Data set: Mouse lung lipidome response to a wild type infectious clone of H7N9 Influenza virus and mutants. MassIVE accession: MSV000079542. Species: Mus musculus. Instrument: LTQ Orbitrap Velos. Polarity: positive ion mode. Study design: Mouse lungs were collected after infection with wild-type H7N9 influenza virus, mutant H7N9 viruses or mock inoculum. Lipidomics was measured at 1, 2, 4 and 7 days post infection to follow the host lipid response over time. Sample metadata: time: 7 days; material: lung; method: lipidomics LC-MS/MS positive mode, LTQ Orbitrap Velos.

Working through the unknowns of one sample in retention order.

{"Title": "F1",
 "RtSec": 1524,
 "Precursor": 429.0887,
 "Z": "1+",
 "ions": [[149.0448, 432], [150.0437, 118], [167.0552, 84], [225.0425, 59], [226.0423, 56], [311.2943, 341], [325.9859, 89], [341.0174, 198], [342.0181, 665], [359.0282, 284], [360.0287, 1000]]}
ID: Likely siloxane background ion. A better scan would help confirm this.

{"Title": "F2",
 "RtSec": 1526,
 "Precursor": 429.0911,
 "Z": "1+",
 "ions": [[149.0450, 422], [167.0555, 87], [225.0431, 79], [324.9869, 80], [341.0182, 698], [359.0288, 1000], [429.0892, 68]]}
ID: Likely siloxane background ion.

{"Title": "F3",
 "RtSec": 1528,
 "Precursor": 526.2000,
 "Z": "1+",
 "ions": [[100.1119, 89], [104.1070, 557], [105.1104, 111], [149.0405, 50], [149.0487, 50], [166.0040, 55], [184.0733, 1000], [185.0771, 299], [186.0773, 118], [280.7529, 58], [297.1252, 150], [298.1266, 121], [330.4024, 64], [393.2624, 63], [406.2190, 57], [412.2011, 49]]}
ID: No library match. No formula scored well. Fragments with one fitting formula: 104.1070 C5H14NO+, 100.1119 C6H14N+. Commonly read as 104.1070 (choline), though other structures fit.

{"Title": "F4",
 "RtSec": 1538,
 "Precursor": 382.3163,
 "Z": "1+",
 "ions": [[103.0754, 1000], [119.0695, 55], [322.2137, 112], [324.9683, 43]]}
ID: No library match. No formula scored well. Fragments with one fitting formula: 119.0695 C5H11O3+, 103.0754 C5H11O2+.

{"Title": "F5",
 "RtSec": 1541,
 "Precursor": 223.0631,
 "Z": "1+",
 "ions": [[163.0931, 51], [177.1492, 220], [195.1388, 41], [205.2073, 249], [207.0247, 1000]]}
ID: Likely siloxane background ion. A better scan would help confirm this.

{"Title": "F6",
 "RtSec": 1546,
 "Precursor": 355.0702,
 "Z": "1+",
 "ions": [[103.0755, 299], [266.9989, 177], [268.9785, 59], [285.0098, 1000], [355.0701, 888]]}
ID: Likely siloxane background ion.

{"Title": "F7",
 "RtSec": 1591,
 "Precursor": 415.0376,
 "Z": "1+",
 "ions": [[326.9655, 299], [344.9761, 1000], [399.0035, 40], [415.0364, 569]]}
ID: Likely inorganic or metal-containing ion.

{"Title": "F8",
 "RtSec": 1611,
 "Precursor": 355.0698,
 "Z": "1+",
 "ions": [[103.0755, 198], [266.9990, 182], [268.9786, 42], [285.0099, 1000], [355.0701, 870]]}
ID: Likely siloxane background ion.

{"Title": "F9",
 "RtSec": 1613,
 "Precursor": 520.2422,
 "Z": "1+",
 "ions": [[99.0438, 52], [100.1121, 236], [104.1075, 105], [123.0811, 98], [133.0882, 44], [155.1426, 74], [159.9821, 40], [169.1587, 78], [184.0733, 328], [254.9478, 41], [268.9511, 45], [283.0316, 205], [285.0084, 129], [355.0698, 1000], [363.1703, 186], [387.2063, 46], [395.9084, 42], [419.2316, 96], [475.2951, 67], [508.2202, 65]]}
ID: Likely siloxane background ion.

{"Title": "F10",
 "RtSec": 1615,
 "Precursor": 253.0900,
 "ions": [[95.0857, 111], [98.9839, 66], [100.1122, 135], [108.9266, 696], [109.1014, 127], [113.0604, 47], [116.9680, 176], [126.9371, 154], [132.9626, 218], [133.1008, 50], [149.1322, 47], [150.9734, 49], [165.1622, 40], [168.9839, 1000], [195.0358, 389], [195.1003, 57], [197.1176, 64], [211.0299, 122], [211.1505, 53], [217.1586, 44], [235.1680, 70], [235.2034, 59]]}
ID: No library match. No formula scored well. Fragments with one fitting formula: 133.1008 C10H13+, 109.1014 C8H13+, 95.0857 C7H11+.

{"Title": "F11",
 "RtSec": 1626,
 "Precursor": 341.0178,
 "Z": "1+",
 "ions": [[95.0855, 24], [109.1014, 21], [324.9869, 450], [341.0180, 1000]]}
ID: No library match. Formula candidates: C10H15O9P2+ 0.43; C14H14ClN2O2S2+ 0.37. Fragments with one fitting formula: 95.0855 C7H11+.

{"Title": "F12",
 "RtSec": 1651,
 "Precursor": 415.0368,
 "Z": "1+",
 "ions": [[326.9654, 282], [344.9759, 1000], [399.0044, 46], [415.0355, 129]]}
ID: Likely inorganic or metal-containing ion.

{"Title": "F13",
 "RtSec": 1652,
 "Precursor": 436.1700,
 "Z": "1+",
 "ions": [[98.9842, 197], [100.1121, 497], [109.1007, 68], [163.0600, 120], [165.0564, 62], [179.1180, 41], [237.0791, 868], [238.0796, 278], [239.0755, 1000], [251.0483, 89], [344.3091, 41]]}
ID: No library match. No formula scored well. Fragments with one fitting formula: 109.1007 C8H13+, 100.1121 C6H14N+.

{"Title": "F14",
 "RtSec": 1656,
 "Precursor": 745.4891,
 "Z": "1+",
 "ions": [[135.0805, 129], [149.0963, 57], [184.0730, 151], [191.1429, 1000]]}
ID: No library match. No formula scored well. Fragments with one fitting formula: 149.0963 C10H13O+, 135.0805 C9H11O+.

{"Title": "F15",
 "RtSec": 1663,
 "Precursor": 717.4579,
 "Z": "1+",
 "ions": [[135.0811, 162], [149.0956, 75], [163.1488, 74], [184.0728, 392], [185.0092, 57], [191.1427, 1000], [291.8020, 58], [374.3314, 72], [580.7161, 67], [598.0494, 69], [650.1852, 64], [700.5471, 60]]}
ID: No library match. No formula scored well. Fragments with one fitting formula: 163.1488 C12H19+, 135.0811 C9H11O+.

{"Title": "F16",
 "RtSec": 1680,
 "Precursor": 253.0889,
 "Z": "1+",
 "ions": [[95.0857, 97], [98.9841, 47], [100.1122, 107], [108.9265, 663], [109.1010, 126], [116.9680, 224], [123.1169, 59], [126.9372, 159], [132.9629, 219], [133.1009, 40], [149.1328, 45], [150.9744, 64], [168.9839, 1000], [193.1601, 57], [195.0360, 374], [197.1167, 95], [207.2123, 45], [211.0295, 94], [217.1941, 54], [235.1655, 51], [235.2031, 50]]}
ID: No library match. No formula scored well. Fragments with one fitting formula: 123.1169 C9H15+, 109.1010 C8H13+, 95.0857 C7H11+.

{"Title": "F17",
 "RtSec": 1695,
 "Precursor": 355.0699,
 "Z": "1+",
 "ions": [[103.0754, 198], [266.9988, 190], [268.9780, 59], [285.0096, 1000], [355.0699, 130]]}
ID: Likely siloxane background ion.

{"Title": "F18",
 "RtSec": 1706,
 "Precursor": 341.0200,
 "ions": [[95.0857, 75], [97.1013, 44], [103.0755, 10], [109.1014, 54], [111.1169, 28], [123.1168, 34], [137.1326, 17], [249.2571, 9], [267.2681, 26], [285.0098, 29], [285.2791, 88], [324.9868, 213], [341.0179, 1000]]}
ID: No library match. No formula scored well. Fragments with one fitting formula: 137.1326 C10H17+, 123.1168 C9H15+, 111.1169 C8H15+, 109.1014 C8H13+, 97.1013 C7H13+, 95.0857 C7H11+.

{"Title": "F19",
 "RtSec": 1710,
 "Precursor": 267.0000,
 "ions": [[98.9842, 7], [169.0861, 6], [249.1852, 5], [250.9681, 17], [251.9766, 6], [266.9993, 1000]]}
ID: Likely inorganic or metal-containing ion. A better scan would help confirm this.

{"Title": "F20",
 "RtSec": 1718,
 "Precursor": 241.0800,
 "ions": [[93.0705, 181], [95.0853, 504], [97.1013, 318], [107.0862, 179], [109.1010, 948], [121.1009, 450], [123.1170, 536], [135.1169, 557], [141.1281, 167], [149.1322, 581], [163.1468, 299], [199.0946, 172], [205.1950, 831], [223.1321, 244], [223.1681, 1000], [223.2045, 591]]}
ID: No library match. No formula scored well.

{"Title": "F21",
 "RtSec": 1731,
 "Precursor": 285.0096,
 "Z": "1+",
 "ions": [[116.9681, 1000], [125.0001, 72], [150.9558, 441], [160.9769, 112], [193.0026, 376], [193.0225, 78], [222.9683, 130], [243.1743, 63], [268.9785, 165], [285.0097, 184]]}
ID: Likely inorganic or metal-containing ion.

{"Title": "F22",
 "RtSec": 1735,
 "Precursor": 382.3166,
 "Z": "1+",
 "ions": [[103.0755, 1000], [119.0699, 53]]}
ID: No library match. No formula scored well. Fragments with one fitting formula: 119.0699 C5H11O3+, 103.0755 C5H11O2+.
